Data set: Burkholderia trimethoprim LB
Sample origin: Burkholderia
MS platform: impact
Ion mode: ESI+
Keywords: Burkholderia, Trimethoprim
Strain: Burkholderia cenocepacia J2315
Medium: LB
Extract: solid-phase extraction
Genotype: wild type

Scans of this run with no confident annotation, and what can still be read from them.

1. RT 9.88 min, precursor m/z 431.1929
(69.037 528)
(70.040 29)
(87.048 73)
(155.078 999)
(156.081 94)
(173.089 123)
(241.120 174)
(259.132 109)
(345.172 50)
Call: Ion formula probably C20H31O10+. Another ion of the same compound would help confirm this. Some main peaks are unassigned, so the spectrum may be mixed.

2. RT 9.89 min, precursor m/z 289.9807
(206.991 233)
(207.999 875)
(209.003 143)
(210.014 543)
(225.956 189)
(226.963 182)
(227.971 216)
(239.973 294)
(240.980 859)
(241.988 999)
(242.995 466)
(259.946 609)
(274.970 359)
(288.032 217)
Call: Reads as calcium adduct ion (CaC11H8NO4S+).

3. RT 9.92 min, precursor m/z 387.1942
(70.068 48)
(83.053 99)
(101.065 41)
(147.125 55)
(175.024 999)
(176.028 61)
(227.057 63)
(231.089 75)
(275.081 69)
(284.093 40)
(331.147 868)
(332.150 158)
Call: Ion formula probably C21H27N2O5+. A better scan would help confirm this.

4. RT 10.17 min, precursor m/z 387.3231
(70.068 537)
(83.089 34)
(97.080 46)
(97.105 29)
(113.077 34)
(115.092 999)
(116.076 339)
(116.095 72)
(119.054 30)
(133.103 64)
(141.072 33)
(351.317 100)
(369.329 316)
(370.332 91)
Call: Ion formula probably C21H43N2O4+. Some main peaks are unassigned, so the spectrum may be mixed.

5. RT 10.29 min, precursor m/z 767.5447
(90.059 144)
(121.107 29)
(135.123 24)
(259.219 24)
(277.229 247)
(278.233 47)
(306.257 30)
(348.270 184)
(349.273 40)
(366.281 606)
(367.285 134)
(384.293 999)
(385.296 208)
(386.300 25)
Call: Ion formula probably C42H75N2O10+. A better scan would help confirm this.

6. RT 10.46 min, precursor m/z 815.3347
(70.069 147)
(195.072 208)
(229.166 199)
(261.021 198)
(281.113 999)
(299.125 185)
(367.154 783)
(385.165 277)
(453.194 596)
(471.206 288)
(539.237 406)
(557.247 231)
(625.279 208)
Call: The ion is C36H56NaO19+. A better scan would help confirm this.

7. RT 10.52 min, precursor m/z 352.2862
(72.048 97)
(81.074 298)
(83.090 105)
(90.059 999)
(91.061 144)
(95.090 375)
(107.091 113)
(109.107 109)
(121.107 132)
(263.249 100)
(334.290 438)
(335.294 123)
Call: The ion is C21H38NO3+. A better scan would help confirm this. Some main peaks are unassigned, so the spectrum may be mixed.

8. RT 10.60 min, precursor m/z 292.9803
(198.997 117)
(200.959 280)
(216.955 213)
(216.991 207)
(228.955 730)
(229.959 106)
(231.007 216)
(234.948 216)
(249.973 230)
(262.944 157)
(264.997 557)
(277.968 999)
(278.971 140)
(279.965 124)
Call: Reads as inorganic or metal-containing ion.

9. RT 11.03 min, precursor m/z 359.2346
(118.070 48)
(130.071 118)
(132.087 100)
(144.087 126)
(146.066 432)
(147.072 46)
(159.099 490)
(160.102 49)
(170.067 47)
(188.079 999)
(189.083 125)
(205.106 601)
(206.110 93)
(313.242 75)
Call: Ion formula probably C21H31N2O3+. A better scan would help confirm this. Some main peaks are unassigned, so the spectrum may be mixed.

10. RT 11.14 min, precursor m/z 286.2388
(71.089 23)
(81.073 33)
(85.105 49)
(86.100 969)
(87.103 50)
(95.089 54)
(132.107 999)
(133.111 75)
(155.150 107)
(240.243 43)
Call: The ion is C16H32NO3+. A better scan would help confirm this. Some main peaks are unassigned, so the spectrum may be mixed.

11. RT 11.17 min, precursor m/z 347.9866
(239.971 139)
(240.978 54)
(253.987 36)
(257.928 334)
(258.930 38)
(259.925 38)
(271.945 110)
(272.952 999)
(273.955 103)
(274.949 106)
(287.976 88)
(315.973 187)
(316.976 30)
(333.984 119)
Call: Reads as inorganic or metal-containing ion.

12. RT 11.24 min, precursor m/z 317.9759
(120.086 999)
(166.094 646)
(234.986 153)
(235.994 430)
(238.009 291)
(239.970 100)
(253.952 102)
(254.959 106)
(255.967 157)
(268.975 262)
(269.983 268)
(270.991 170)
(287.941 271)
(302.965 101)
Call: Reads as inorganic or metal-containing ion. A better scan would help confirm this.

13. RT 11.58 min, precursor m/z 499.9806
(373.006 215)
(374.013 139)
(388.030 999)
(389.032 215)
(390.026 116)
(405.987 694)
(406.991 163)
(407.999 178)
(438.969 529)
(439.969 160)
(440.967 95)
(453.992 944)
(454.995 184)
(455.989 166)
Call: Reads as inorganic or metal-containing ion. A better scan would help confirm this.

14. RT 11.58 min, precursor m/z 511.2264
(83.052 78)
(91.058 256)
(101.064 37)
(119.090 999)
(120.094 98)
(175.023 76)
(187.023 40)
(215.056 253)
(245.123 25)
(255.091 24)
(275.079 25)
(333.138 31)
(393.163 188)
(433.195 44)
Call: Ion formula probably C29H36O6P+. A better scan would help confirm this.

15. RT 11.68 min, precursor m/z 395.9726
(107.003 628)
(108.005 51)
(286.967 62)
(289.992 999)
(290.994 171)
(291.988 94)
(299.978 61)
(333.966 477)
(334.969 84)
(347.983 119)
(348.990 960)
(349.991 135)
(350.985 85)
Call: Reads as inorganic or metal-containing ion. A better scan would help confirm this.

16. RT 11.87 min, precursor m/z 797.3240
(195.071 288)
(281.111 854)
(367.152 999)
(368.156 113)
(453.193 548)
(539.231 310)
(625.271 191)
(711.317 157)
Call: Ion formula probably C36H54NaO18+. A better scan would help confirm this.

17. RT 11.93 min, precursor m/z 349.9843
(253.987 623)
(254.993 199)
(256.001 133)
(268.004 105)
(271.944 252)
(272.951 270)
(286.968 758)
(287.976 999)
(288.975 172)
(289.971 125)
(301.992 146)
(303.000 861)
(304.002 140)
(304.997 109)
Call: Reads as inorganic or metal-containing ion. A better scan would help confirm this.

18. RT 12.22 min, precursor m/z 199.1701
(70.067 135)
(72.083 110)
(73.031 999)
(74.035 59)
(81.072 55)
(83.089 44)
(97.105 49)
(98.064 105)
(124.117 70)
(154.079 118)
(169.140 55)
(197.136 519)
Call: Ion formula probably C12H23O2+. Some main peaks are unassigned, so the spectrum may be mixed.

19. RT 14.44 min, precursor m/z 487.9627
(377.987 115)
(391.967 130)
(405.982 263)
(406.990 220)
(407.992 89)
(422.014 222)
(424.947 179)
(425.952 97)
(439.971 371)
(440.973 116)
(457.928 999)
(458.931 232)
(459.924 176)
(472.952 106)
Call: Reads as inorganic or metal-containing ion.

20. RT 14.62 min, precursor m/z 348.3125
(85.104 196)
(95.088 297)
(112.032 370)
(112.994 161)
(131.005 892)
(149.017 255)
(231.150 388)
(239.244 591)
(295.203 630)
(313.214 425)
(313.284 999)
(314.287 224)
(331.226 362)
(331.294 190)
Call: The ion is C19H42NO4+. A better scan would help confirm this. Some main peaks are unassigned, so the spectrum may be mixed.

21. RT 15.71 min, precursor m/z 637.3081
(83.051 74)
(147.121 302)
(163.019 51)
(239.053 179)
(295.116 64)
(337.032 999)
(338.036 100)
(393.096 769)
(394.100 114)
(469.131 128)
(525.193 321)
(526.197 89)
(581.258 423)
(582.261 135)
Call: Ion formula probably C33H51O8P2+. A better scan would help confirm this.

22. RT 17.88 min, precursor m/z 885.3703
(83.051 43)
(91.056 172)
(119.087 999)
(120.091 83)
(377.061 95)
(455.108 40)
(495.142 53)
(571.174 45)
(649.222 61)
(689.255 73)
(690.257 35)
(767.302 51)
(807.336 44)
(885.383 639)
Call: Ion formula probably C53H59O8P2+. Some main peaks are unassigned, so the spectrum may be mixed.

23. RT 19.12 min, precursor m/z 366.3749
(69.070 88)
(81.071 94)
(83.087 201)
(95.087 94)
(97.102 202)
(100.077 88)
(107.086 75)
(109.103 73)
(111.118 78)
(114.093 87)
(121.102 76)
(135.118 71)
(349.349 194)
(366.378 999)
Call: Precursor loses NH3 to 349.349. Small ions: 121.102 C9H13+, 107.086 C8H11+, 100.077 C5H10NO+, 97.102 C7H13+, 69.070 C5H9+. Formula: undetermined. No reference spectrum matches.

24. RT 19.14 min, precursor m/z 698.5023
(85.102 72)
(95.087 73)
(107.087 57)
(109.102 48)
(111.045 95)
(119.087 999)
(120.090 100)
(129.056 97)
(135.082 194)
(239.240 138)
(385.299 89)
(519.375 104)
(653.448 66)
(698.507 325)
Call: Small ions: 111.045 C6H7O2+, 85.102 C6H13+. Formula: undetermined. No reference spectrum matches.

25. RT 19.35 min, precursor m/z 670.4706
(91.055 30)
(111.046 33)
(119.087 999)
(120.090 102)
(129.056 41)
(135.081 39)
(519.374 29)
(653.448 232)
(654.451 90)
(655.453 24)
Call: Ion formula probably C40H64NO7+.
Assigned peaks: 119.087: C9H11+

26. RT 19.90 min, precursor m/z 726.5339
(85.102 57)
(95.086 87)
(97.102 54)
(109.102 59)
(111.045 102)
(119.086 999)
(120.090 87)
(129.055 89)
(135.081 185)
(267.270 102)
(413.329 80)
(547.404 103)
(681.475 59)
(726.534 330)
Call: Small ions: 135.081 C9H11O+, 129.055 C6H9O3+, 119.086 C9H11+, 111.045 C6H7O2+, 109.102 C8H13+, 97.102 C7H13+, 95.086 C7H11+, 85.102 C6H13+. Tentative formulas, best first: C44H72NO7+ (83% of fragment height). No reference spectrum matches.

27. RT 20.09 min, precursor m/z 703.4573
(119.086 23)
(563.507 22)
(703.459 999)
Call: Ion formula probably C42H64NaO7+. Another ion of the same compound would help confirm this.
Assigned peaks: 119.086: C9H11+; 703.459: precursor

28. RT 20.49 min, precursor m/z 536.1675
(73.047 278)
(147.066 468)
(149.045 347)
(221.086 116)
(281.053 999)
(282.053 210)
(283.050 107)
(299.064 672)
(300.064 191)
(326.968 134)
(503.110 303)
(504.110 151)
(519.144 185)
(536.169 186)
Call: Small ions: 149.045 C5H9O5+. Formula: undetermined. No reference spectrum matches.
